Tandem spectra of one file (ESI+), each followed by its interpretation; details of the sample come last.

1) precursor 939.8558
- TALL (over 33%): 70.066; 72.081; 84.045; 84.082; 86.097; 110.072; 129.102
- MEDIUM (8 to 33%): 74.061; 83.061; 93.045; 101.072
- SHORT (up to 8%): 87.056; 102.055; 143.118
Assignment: By mass alone: 143.118 C7H15N2O+, 102.055 C4H8NO2+, 101.072 C4H9N2O+, 93.045 C5H5N2+, 87.056 C3H7N2O+, 86.097 C5H12N+, 84.045 C4H6NO+, 83.061 C4H7N2+, 74.061 C3H8NO+, 72.081 C4H10N+, 70.066 C4H8N+. Possible markers: 86.097 (leucine or isoleucine immonium), 84.045 (glutamate or glutamine fragment), 70.066 (proline immonium).

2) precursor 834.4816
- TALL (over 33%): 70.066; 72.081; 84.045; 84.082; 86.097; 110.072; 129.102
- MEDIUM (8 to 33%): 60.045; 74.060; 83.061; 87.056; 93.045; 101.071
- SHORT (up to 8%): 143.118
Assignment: By mass alone: 143.118 C7H15N2O+, 101.071 C4H9N2O+, 93.045 C5H5N2+, 87.056 C3H7N2O+, 86.097 C5H12N+, 84.082 C5H10N+, 84.045 C4H6NO+, 83.061 C4H7N2+, 74.060 C3H8NO+, 72.081 C4H10N+, 70.066 C4H8N+, 60.045 C2H6NO+. Possible markers: 86.097 (leucine or isoleucine immonium), 84.082 (lysine or pipecolate immonium), 84.045 (glutamate or glutamine fragment).

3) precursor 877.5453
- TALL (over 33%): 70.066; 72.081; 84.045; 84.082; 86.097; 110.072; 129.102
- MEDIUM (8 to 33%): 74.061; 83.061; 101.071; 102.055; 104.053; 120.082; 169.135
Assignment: By mass alone: 102.055 C4H8NO2+, 101.071 C4H9N2O+, 86.097 C5H12N+, 83.061 C4H7N2+, 74.061 C3H8NO+, 72.081 C4H10N+, 70.066 C4H8N+. Possible markers: 86.097 (leucine or isoleucine immonium), 70.066 (proline immonium).

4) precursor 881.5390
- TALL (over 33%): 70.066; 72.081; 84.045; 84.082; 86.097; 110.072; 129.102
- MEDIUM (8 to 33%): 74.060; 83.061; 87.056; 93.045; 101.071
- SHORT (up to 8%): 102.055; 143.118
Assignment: By mass alone: 143.118 C7H15N2O+, 102.055 C4H8NO2+, 101.071 C4H9N2O+, 93.045 C5H5N2+, 87.056 C3H7N2O+, 86.097 C5H12N+, 84.082 C5H10N+, 84.045 C4H6NO+, 83.061 C4H7N2+, 74.060 C3H8NO+, 72.081 C4H10N+, 70.066 C4H8N+. Possible markers: 86.097 (leucine or isoleucine immonium), 84.082 (lysine or pipecolate immonium), 84.045 (glutamate or glutamine fragment).

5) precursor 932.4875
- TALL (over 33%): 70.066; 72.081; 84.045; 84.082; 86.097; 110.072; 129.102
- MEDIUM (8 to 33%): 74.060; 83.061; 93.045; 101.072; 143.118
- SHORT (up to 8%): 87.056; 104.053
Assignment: By mass alone: 143.118 C7H15N2O+, 101.072 C4H9N2O+, 93.045 C5H5N2+, 87.056 C3H7N2O+, 86.097 C5H12N+, 84.082 C5H10N+, 84.045 C4H6NO+, 83.061 C4H7N2+, 74.060 C3H8NO+, 72.081 C4H10N+, 70.066 C4H8N+. Possible markers: 86.097 (leucine or isoleucine immonium), 84.082 (lysine or pipecolate immonium), 84.045 (glutamate or glutamine fragment).

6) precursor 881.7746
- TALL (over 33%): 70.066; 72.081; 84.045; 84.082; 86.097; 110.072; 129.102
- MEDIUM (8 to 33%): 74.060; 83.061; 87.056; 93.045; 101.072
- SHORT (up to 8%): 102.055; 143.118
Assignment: By mass alone: 143.118 C7H15N2O+, 102.055 C4H8NO2+, 101.072 C4H9N2O+, 93.045 C5H5N2+, 87.056 C3H7N2O+, 86.097 C5H12N+, 84.082 C5H10N+, 84.045 C4H6NO+, 83.061 C4H7N2+, 74.060 C3H8NO+, 72.081 C4H10N+, 70.066 C4H8N+. Possible markers: 86.097 (leucine or isoleucine immonium), 84.082 (lysine or pipecolate immonium), 84.045 (glutamate or glutamine fragment).

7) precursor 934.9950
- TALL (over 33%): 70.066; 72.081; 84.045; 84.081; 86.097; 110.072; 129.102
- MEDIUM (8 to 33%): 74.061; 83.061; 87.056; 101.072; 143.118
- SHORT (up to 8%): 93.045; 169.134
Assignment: By mass alone: 169.134 C9H17N2O+, 143.118 C7H15N2O+, 101.072 C4H9N2O+, 93.045 C5H5N2+, 87.056 C3H7N2O+, 86.097 C5H12N+, 84.081 C5H10N+, 83.061 C4H7N2+, 74.061 C3H8NO+, 72.081 C4H10N+, 70.066 C4H8N+. Possible markers: 86.097 (leucine or isoleucine immonium), 84.081 (lysine or pipecolate immonium), 70.066 (proline immonium).

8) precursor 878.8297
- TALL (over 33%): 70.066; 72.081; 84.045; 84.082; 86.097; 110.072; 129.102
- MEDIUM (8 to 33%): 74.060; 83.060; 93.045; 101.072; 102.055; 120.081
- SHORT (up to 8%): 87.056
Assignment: By mass alone: 102.055 C4H8NO2+, 101.072 C4H9N2O+, 93.045 C5H5N2+, 87.056 C3H7N2O+, 86.097 C5H12N+, 84.082 C5H10N+, 84.045 C4H6NO+, 83.060 C4H7N2+, 74.060 C3H8NO+, 72.081 C4H10N+, 70.066 C4H8N+. Possible markers: 86.097 (leucine or isoleucine immonium), 84.082 (lysine or pipecolate immonium), 84.045 (glutamate or glutamine fragment).

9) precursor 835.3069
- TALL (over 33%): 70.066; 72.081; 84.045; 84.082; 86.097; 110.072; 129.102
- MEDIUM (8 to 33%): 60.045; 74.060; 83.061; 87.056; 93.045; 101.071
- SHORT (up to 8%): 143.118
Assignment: By mass alone: 101.071 C4H9N2O+, 93.045 C5H5N2+, 87.056 C3H7N2O+, 86.097 C5H12N+, 84.082 C5H10N+, 84.045 C4H6NO+, 83.061 C4H7N2+, 74.060 C3H8NO+, 72.081 C4H10N+, 70.066 C4H8N+, 60.045 C2H6NO+. Possible markers: 86.097 (leucine or isoleucine immonium), 84.082 (lysine or pipecolate immonium), 84.045 (glutamate or glutamine fragment).

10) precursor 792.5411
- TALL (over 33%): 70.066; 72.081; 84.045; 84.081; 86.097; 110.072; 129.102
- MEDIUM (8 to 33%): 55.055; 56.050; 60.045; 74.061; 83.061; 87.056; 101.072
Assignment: By mass alone: 101.072 C4H9N2O+, 87.056 C3H7N2O+, 86.097 C5H12N+, 84.081 C5H10N+, 84.045 C4H6NO+, 83.061 C4H7N2+, 74.061 C3H8NO+, 72.081 C4H10N+, 70.066 C4H8N+, 60.045 C2H6NO+, 56.050 C3H6N+, 55.055 C4H7+. Possible markers: 86.097 (leucine or isoleucine immonium), 84.081 (lysine or pipecolate immonium), 84.045 (glutamate or glutamine fragment).

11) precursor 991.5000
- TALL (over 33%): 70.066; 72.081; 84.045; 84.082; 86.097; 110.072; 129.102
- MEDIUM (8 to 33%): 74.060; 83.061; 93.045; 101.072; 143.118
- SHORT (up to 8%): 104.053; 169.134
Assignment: By mass alone: 169.134 C9H17N2O+, 101.072 C4H9N2O+, 93.045 C5H5N2+, 86.097 C5H12N+, 84.082 C5H10N+, 84.045 C4H6NO+, 83.061 C4H7N2+, 74.060 C3H8NO+, 72.081 C4H10N+, 70.066 C4H8N+. Possible markers: 86.097 (leucine or isoleucine immonium), 84.082 (lysine or pipecolate immonium), 84.045 (glutamate or glutamine fragment).

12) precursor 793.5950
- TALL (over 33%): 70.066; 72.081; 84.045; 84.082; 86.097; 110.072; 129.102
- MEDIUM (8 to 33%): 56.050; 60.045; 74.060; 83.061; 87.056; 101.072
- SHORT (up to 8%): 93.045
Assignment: By mass alone: 101.072 C4H9N2O+, 93.045 C5H5N2+, 87.056 C3H7N2O+, 86.097 C5H12N+, 84.082 C5H10N+, 84.045 C4H6NO+, 83.061 C4H7N2+, 74.060 C3H8NO+, 72.081 C4H10N+, 70.066 C4H8N+, 60.045 C2H6NO+, 56.050 C3H6N+. Possible markers: 86.097 (leucine or isoleucine immonium), 84.082 (lysine or pipecolate immonium), 84.045 (glutamate or glutamine fragment).

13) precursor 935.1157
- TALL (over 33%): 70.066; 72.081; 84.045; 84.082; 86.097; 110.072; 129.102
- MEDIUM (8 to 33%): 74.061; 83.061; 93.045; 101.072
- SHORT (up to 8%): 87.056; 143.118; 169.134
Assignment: By mass alone: 169.134 C9H17N2O+, 143.118 C7H15N2O+, 101.072 C4H9N2O+, 93.045 C5H5N2+, 87.056 C3H7N2O+, 86.097 C5H12N+, 84.045 C4H6NO+, 83.061 C4H7N2+, 74.061 C3H8NO+, 72.081 C4H10N+, 70.066 C4H8N+. Possible markers: 86.097 (leucine or isoleucine immonium), 84.045 (glutamate or glutamine fragment), 70.066 (proline immonium).

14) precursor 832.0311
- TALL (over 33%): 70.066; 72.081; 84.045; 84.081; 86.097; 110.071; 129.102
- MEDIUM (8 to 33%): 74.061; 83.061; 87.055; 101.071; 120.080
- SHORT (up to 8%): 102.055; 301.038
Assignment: By mass alone: 110.071 C5H8N3+, 102.055 C4H8NO2+, 101.071 C4H9N2O+, 87.055 C3H7N2O+, 86.097 C5H12N+, 84.081 C5H10N+, 84.045 C4H6NO+, 83.061 C4H7N2+, 74.061 C3H8NO+, 72.081 C4H10N+, 70.066 C4H8N+. Possible markers: 110.071 (histidine immonium), 86.097 (leucine or isoleucine immonium), 84.081 (lysine or pipecolate immonium).

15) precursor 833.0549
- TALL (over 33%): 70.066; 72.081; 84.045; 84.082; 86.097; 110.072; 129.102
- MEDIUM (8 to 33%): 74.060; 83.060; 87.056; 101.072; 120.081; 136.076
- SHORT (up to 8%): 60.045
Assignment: By mass alone: 136.076 C8H10NO+, 101.072 C4H9N2O+, 87.056 C3H7N2O+, 86.097 C5H12N+, 84.082 C5H10N+, 84.045 C4H6NO+, 83.060 C4H7N2+, 74.060 C3H8NO+, 72.081 C4H10N+, 70.066 C4H8N+, 60.045 C2H6NO+. Possible markers: 86.097 (leucine or isoleucine immonium), 84.082 (lysine or pipecolate immonium), 84.045 (glutamate or glutamine fragment).

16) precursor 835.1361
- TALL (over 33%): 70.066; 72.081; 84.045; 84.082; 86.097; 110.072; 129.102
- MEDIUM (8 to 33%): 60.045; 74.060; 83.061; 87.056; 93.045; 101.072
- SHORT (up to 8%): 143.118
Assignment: By mass alone: 143.118 C7H15N2O+, 101.072 C4H9N2O+, 93.045 C5H5N2+, 87.056 C3H7N2O+, 86.097 C5H12N+, 84.082 C5H10N+, 84.045 C4H6NO+, 83.061 C4H7N2+, 74.060 C3H8NO+, 72.081 C4H10N+, 70.066 C4H8N+, 60.045 C2H6NO+. Possible markers: 86.097 (leucine or isoleucine immonium), 84.082 (lysine or pipecolate immonium), 84.045 (glutamate or glutamine fragment).

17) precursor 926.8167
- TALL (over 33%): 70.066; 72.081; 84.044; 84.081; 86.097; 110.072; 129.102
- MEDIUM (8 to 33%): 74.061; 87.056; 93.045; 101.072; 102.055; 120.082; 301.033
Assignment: By mass alone: 102.055 C4H8NO2+, 101.072 C4H9N2O+, 93.045 C5H5N2+, 86.097 C5H12N+, 84.081 C5H10N+, 84.044 C4H6NO+, 74.061 C3H8NO+, 72.081 C4H10N+, 70.066 C4H8N+. Possible markers: 86.097 (leucine or isoleucine immonium), 84.081 (lysine or pipecolate immonium), 84.044 (glutamate or glutamine fragment).

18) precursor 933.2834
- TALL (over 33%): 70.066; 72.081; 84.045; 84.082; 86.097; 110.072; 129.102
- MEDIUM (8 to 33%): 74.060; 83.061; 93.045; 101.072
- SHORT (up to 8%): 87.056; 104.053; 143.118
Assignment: By mass alone: 143.118 C7H15N2O+, 101.072 C4H9N2O+, 93.045 C5H5N2+, 87.056 C3H7N2O+, 86.097 C5H12N+, 84.082 C5H10N+, 84.045 C4H6NO+, 83.061 C4H7N2+, 74.060 C3H8NO+, 72.081 C4H10N+, 70.066 C4H8N+. Possible markers: 86.097 (leucine or isoleucine immonium), 84.082 (lysine or pipecolate immonium), 84.045 (glutamate or glutamine fragment).

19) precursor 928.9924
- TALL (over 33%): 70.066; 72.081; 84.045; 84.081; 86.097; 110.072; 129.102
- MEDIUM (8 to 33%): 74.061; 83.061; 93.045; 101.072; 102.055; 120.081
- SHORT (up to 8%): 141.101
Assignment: By mass alone: 102.055 C4H8NO2+, 93.045 C5H5N2+, 86.097 C5H12N+, 84.081 C5H10N+, 84.045 C4H6NO+, 83.061 C4H7N2+, 74.061 C3H8NO+, 72.081 C4H10N+, 70.066 C4H8N+. Possible markers: 86.097 (leucine or isoleucine immonium), 84.081 (lysine or pipecolate immonium), 84.045 (glutamate or glutamine fragment).

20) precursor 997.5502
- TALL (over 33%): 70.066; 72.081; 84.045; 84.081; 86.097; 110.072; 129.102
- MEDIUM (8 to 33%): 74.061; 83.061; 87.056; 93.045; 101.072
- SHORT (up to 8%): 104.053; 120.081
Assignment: By mass alone: 101.072 C4H9N2O+, 93.045 C5H5N2+, 86.097 C5H12N+, 84.081 C5H10N+, 84.045 C4H6NO+, 83.061 C4H7N2+, 74.061 C3H8NO+, 72.081 C4H10N+, 70.066 C4H8N+. Possible markers: 86.097 (leucine or isoleucine immonium), 84.081 (lysine or pipecolate immonium), 84.045 (glutamate or glutamine fragment).

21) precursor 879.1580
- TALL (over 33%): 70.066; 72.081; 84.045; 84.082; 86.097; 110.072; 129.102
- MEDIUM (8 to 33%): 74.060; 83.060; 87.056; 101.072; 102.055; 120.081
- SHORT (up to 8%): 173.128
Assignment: By mass alone: 102.055 C4H8NO2+, 101.072 C4H9N2O+, 87.056 C3H7N2O+, 86.097 C5H12N+, 84.082 C5H10N+, 84.045 C4H6NO+, 83.060 C4H7N2+, 74.060 C3H8NO+, 72.081 C4H10N+, 70.066 C4H8N+. Possible markers: 86.097 (leucine or isoleucine immonium), 84.082 (lysine or pipecolate immonium), 84.045 (glutamate or glutamine fragment).

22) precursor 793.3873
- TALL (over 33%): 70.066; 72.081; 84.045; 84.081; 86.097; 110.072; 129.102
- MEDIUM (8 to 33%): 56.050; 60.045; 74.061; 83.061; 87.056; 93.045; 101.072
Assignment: By mass alone: 101.072 C4H9N2O+, 93.045 C5H5N2+, 87.056 C3H7N2O+, 86.097 C5H12N+, 84.081 C5H10N+, 84.045 C4H6NO+, 83.061 C4H7N2+, 74.061 C3H8NO+, 72.081 C4H10N+, 70.066 C4H8N+, 60.045 C2H6NO+, 56.050 C3H6N+. Possible markers: 86.097 (leucine or isoleucine immonium), 84.081 (lysine or pipecolate immonium), 84.045 (glutamate or glutamine fragment).

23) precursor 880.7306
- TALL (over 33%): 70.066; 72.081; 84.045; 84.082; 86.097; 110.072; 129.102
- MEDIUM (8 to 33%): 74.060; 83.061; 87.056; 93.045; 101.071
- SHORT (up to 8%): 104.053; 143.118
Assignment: By mass alone: 143.118 C7H15N2O+, 101.071 C4H9N2O+, 93.045 C5H5N2+, 87.056 C3H7N2O+, 86.097 C5H12N+, 84.082 C5H10N+, 84.045 C4H6NO+, 74.060 C3H8NO+, 72.081 C4H10N+, 70.066 C4H8N+. Possible markers: 86.097 (leucine or isoleucine immonium), 84.082 (lysine or pipecolate immonium), 84.045 (glutamate or glutamine fragment).

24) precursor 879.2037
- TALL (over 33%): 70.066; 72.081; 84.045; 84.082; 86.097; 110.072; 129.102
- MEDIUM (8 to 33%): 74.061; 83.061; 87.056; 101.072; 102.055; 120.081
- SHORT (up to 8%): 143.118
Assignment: By mass alone: 143.118 C7H15N2O+, 102.055 C4H8NO2+, 101.072 C4H9N2O+, 87.056 C3H7N2O+, 86.097 C5H12N+, 84.082 C5H10N+, 84.045 C4H6NO+, 83.061 C4H7N2+, 74.061 C3H8NO+, 72.081 C4H10N+, 70.066 C4H8N+. Possible markers: 86.097 (leucine or isoleucine immonium), 84.082 (lysine or pipecolate immonium), 84.045 (glutamate or glutamine fragment).

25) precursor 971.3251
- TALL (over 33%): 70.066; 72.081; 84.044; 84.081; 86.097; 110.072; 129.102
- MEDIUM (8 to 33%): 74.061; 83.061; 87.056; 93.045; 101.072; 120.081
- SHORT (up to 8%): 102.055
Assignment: By mass alone: 102.055 C4H8NO2+, 101.072 C4H9N2O+, 93.045 C5H5N2+, 87.056 C3H7N2O+, 86.097 C5H12N+, 84.081 C5H10N+, 84.044 C4H6NO+, 83.061 C4H7N2+, 74.061 C3H8NO+, 72.081 C4H10N+, 70.066 C4H8N+. Possible markers: 86.097 (leucine or isoleucine immonium), 84.081 (lysine or pipecolate immonium), 84.044 (glutamate or glutamine fragment).

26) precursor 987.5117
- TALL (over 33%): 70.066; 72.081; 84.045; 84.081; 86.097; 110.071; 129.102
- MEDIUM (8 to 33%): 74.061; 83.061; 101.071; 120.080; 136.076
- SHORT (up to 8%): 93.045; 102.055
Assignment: By mass alone: 136.076 C8H10NO+, 110.071 C5H8N3+, 102.055 C4H8NO2+, 101.071 C4H9N2O+, 93.045 C5H5N2+, 86.097 C5H12N+, 84.081 C5H10N+, 84.045 C4H6NO+, 83.061 C4H7N2+, 74.061 C3H8NO+, 72.081 C4H10N+, 70.066 C4H8N+. Possible markers: 110.071 (histidine immonium), 86.097 (leucine or isoleucine immonium), 84.081 (lysine or pipecolate immonium).

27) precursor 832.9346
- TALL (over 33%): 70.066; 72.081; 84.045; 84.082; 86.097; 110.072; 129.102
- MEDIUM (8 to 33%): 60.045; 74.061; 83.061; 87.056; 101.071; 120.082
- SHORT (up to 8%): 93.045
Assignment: By mass alone: 101.071 C4H9N2O+, 93.045 C5H5N2+, 87.056 C3H7N2O+, 86.097 C5H12N+, 84.045 C4H6NO+, 83.061 C4H7N2+, 74.061 C3H8NO+, 72.081 C4H10N+, 70.066 C4H8N+, 60.045 C2H6NO+. Possible markers: 86.097 (leucine or isoleucine immonium), 84.045 (glutamate or glutamine fragment), 70.066 (proline immonium).

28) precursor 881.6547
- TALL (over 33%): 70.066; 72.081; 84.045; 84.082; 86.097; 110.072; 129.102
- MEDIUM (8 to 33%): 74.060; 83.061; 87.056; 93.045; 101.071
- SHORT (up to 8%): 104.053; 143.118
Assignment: By mass alone: 143.118 C7H15N2O+, 101.071 C4H9N2O+, 93.045 C5H5N2+, 87.056 C3H7N2O+, 86.097 C5H12N+, 84.082 C5H10N+, 84.045 C4H6NO+, 83.061 C4H7N2+, 74.060 C3H8NO+, 72.081 C4H10N+, 70.066 C4H8N+. Possible markers: 86.097 (leucine or isoleucine immonium), 84.082 (lysine or pipecolate immonium), 84.045 (glutamate or glutamine fragment).

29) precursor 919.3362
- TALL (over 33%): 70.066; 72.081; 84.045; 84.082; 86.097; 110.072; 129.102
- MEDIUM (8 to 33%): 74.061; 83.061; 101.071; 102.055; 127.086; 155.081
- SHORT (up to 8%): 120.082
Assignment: By mass alone: 102.055 C4H8NO2+, 101.071 C4H9N2O+, 86.097 C5H12N+, 84.082 C5H10N+, 84.045 C4H6NO+, 83.061 C4H7N2+, 74.061 C3H8NO+, 72.081 C4H10N+, 70.066 C4H8N+. Possible markers: 86.097 (leucine or isoleucine immonium), 84.082 (lysine or pipecolate immonium), 84.045 (glutamate or glutamine fragment).

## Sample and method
Source given for the study: Rattus norvegicus
Acquired on: Thermo Q Exactive HF-X Orbitrap
Method: positive ion mode, reversed phase HSS T3
Sample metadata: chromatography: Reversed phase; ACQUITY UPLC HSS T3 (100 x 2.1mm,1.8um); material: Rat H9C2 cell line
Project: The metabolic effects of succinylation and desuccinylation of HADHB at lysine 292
